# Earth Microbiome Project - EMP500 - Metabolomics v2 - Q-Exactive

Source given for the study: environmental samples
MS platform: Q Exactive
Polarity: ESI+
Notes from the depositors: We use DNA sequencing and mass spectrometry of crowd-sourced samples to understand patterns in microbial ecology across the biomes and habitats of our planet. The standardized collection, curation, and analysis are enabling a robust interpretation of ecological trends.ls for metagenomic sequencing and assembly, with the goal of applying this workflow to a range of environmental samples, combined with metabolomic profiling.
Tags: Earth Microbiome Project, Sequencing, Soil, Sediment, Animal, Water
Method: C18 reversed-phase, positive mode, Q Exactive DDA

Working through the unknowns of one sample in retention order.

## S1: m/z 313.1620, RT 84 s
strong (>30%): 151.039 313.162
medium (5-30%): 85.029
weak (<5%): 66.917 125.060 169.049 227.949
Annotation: Likely formula C14H26O6 ([M+Na]+, ion C14H26NaO6+).
Peak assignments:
  85.029: C4H5O2+
  125.060: C7H9O2+
  151.039: C8H7O3+
  169.049: C8H9O4+
  313.162: C14H26NaO6+ precursor

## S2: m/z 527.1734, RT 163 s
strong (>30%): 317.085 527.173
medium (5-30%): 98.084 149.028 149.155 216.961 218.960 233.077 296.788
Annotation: Best ion formula, uncertain: C22H32NaO13+.

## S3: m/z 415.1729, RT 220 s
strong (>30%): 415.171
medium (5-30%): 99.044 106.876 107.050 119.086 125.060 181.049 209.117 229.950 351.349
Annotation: Best ion formula, uncertain: C21H28NaO7+.
Peak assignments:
  99.044: C5H7O2+
  107.050: C7H7O+
  119.086: C9H11+
  125.060: C7H9O2+
  181.049: C9H9O4+
  209.117: C12H17O3+
  415.171: C21H28NaO7+ precursor
